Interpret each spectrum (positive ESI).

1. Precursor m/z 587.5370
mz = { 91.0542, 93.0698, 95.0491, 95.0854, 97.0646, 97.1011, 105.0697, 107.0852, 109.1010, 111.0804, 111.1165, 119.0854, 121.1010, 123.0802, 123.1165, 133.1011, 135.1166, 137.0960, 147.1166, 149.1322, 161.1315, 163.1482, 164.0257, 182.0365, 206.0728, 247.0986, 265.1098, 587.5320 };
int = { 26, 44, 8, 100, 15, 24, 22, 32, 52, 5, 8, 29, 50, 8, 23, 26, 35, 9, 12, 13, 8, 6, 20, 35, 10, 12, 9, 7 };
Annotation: Best ion formula, uncertain: C39H71O3+. Elutes at 57.7 min.
Peak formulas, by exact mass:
163.1482: C12H19+
161.1315: C12H17+
149.1322: C11H17+
147.1166: C11H15+
137.0960: C9H13O+
135.1166: C10H15+
133.1011: C10H13+
123.1165: C9H15+
123.0802: C8H11O+
121.1010: C9H13+
119.0854: C9H11+
111.1165: C8H15+
111.0804: C7H11O+
109.1010: C8H13+
107.0852: C8H11+
105.0697: C8H9+
97.1011: C7H13+
97.0646: C6H9O+
95.0854: C7H11+
95.0491: C6H7O+
93.0698: C7H9+
91.0542: C7H7+

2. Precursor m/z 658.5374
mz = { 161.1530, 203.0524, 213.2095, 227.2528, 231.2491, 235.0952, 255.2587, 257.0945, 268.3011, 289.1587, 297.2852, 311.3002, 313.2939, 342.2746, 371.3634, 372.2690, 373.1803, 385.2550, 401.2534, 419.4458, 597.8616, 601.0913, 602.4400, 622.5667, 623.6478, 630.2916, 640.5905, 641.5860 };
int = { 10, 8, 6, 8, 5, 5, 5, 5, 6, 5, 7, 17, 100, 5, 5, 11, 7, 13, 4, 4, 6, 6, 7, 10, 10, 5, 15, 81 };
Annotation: Composition C41H72NO5+; not identified further. A better scan would help confirm this. Much of the strong signal is not assigned to this ion. Elutes at 57.8 min.

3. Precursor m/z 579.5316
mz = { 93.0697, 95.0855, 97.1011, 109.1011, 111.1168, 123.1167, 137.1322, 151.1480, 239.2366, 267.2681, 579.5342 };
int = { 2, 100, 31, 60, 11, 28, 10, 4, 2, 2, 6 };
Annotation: Best ion formula, uncertain: C37H71O4+. Elutes at 57.9 min.
Peak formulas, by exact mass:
579.5342: precursor
151.1480: C11H19+
137.1322: C10H17+
123.1167: C9H15+
111.1168: C8H15+
109.1011: C8H13+
97.1011: C7H13+
95.0855: C7H11+

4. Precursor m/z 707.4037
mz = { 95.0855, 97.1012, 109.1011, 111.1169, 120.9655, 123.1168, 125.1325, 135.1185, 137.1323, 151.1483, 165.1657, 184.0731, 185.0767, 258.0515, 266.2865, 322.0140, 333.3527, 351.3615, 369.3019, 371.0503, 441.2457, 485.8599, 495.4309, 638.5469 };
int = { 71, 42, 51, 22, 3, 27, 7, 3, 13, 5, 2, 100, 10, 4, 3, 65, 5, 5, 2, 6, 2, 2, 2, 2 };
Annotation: Low-mass fragments fit 137.1323 C10H17+, 125.1325 C9H17+, 123.1168 C9H15+, 111.1169 C8H15+, 109.1011 C8H13+, 97.1012 C7H13+, 95.0855 C7H11+. Candidate ion formulas, none certain: C44H55N2O6+ (score 0.12, explains 89%). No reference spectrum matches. Elutes at 57.9 min.

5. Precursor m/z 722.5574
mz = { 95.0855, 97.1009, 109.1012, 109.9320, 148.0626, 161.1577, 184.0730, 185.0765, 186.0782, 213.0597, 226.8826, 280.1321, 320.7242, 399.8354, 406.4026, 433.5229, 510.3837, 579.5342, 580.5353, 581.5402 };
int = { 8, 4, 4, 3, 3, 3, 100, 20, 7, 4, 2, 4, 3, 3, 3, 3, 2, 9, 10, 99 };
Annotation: Best ion formula, uncertain: C39H79NO8P+. The selected precursor is its M+2 isotope peak. Elutes at 57.9 min.

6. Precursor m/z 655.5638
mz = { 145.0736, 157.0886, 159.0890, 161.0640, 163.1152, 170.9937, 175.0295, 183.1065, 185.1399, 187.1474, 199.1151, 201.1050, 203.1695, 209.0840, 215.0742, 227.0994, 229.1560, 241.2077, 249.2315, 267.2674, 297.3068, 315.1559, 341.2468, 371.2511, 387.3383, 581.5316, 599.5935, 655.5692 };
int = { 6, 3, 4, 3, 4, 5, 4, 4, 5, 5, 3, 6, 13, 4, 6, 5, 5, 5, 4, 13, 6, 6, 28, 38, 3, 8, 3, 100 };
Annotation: Composition C43H75O4+; not identified further. A better scan would help confirm this. Elutes at 57.9 min.

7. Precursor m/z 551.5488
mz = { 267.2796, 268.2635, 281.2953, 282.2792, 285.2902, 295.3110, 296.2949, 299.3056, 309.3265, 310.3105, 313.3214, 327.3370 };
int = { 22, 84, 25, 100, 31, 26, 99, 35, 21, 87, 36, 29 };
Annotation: Tentatively N-[2-(hexadecanoylamino)ethyl]heptadecanamide, CCCCCCCCCCCCCCCCC(=O)NCCNC(=O)CCCCCCCCCCCCCCC or a related isomer (C35H70N2O2, [M+H]+). Likely class: Fatty Acyls. Elutes at 58.0 min.
Peak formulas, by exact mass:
327.3370: C20H43N2O+
313.3214: C19H41N2O+
310.3105: C20H40NO+
309.3265: C20H41N2+
299.3056: C18H39N2O+
296.2949: C19H38NO+
295.3110: C19H39N2+
285.2902: C17H37N2O+
282.2792: C18H36NO+
281.2953: C18H37N2+
268.2635: C17H34NO+
267.2796: C17H35N2+
Chance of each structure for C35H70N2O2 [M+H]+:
N-[2-(hexadecanoylamino)ethyl]heptadecanamide, CCCCCCCCCCCCCCCCC(=O)NCCNC(=O)CCCCCCCCCCCCCCC (57%)
N-[3-(hexadecanoylamino)propyl]hexadecanamide, CCCCCCCCCCCCCCCC(=O)NCCCNC(=O)CCCCCCCCCCCCCCC (8%)
none of these (35%)

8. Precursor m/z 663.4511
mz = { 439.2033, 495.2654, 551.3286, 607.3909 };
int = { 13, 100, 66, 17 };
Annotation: Likely Tris(2,4-di-tert-butylphenyl)phosphate, CC(C)(C)c1ccc(OP(=O)(Oc2ccc(C(C)(C)C)cc2C(C)(C)C)Oc2ccc(C(C)(C)C)cc2C(C)(C)C)c(C(C)(C)C)c1 (C42H63O4P, [M+H]+). Likely class: Organic phosphoric acids and derivatives. Elutes at 58.2 min.
Peak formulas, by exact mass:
607.3909: C38H56O4P+
551.3286: C34H48O4P+
495.2654: C30H40O4P+
439.2033: C26H32O4P+
Chance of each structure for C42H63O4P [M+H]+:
Tris(2,4-di-tert-butylphenyl)phosphate, CC(C)(C)c1ccc(OP(=O)(Oc2ccc(C(C)(C)C)cc2C(C)(C)C)Oc2ccc(C(C)(C)C)cc2C(C)(C)C)c(C(C)(C)C)c1 (80%)
tris(3,5-ditert-butylphenyl) phosphate, CC(C)(C)c1cc(OP(=O)(Oc2cc(C(C)(C)C)cc(C(C)(C)C)c2)Oc2cc(C(C)(C)C)cc(C(C)(C)C)c2)cc(C(C)(C)C)c1 (4%)
none of these (16%)

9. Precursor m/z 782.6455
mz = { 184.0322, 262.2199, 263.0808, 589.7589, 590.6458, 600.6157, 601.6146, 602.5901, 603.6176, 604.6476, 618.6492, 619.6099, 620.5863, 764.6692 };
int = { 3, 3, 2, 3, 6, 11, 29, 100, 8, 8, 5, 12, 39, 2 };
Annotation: Best ion formula, uncertain: C46H88NO8+. A better scan would help confirm this. Elutes at 58.2 min.

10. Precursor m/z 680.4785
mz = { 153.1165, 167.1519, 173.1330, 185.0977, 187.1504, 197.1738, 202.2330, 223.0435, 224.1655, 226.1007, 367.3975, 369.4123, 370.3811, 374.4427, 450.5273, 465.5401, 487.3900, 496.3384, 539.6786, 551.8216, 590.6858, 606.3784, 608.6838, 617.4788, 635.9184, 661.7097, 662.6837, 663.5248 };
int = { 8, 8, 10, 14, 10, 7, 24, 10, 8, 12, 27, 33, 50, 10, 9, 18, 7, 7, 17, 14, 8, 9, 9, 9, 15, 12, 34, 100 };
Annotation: Best ion formula, uncertain: C42H67NO4P+. Another ion of the same compound would help confirm this. Elutes at 58.2 min.

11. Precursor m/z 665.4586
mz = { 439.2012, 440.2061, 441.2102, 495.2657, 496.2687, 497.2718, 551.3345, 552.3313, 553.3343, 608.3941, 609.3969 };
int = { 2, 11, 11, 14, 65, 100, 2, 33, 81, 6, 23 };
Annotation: Best ion formula, uncertain: C42H64O4P+. The selected precursor is its M+2 isotope peak. Elutes at 58.2 min.

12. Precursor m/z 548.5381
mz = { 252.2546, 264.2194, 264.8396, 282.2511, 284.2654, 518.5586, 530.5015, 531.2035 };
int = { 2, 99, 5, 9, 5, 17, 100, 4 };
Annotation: Composition C36H70NO2+; not identified further. A better scan would help confirm this. Much of the strong signal is not assigned to this ion. Elutes at 58.3 min.

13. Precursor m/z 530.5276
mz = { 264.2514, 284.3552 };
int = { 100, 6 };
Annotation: Best ion formula, uncertain: C36H68NO+. A better scan would help confirm this. Much of the strong signal is not assigned to this ion. Elutes at 58.3 min.

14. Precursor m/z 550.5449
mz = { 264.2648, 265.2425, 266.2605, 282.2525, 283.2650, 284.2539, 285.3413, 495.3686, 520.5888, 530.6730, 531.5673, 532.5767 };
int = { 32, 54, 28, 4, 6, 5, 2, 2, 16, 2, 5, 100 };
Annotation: Best ion formula, uncertain: C36H70NO2+. The selected precursor is its M+2 isotope peak. Elutes at 58.3 min.

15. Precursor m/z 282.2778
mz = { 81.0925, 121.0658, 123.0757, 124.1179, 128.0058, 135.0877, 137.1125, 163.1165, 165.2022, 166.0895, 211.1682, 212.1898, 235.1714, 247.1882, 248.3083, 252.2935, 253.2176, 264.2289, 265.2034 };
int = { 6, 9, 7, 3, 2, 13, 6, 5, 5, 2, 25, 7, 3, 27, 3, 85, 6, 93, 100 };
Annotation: Best ion formula, uncertain: C18H36NO+. Elutes at 58.4 min.

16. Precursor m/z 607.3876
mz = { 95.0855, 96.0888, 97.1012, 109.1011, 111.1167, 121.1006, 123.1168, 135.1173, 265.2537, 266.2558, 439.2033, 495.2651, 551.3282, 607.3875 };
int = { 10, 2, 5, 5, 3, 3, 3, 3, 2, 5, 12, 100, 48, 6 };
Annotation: C38H56O4P+; most likely C38H55O4P as [M+H]+. No structure assigned. Elutes at 58.4 min.
Peak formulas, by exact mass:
607.3875: precursor
551.3282: C34H48O4P+
495.2651: C30H40O4P+
439.2033: C26H32O4P+
109.1011: C8H13+
97.1012: C7H13+
95.0855: C7H11+
Chance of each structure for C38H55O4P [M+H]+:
CC(C)(C)c1ccc(OP(=O)(Oc2ccc(C(C)(C)C)cc2C(C)(C)C)Oc2ccc(C(C)(C)C)cc2C(C)(C)C)cc1 (in silico) (15%)
(2-tert-butylphenyl) bis(2,4-ditert-butylphenyl) phosphate, CC(C)(C)c1ccc(OP(=O)(Oc2ccccc2C(C)(C)C)Oc2ccc(C(C)(C)C)cc2C(C)(C)C)c(C(C)(C)C)c1 (6%)
none of these (79%)

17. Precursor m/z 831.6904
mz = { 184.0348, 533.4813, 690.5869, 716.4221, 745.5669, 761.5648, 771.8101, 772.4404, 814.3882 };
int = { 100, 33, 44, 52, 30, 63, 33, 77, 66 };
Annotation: Best ion formula, uncertain: C47H96N2O7P+. A better scan would help confirm this. Elutes at 58.5 min.

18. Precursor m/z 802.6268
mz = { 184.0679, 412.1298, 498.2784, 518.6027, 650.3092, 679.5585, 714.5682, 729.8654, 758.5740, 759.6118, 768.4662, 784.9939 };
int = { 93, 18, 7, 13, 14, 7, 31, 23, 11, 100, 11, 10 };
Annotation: A weak lead: PC 37:1, C45H88NO8P, [M+H]+. Elutes at 58.5 min.

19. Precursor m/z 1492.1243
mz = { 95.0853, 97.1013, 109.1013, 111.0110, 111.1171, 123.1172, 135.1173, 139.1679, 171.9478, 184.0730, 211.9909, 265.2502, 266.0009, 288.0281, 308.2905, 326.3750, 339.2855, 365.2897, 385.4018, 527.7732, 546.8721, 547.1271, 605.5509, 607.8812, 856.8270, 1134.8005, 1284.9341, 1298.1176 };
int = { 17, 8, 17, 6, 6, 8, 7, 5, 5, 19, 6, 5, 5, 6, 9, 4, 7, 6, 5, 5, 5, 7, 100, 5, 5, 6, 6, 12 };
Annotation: Best ion formula, uncertain: C82H161N2O16P2+. Another ion of the same compound would help confirm this. Much of the strong signal is not assigned to this ion. Elutes at 58.5 min.

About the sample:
Organism: Mus musculus
Instrument: LTQ Orbitrap Velos
Preparation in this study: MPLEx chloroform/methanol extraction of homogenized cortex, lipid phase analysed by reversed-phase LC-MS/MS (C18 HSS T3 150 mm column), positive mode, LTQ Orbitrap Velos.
Time: 2 days
Method: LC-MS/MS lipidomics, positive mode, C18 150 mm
Material: brain cortex
Strain: C57BL/6J
Extract: MPLEx chloroform/methanol, lipid phase
Treatment: wild-type West Nile virus
Dataset: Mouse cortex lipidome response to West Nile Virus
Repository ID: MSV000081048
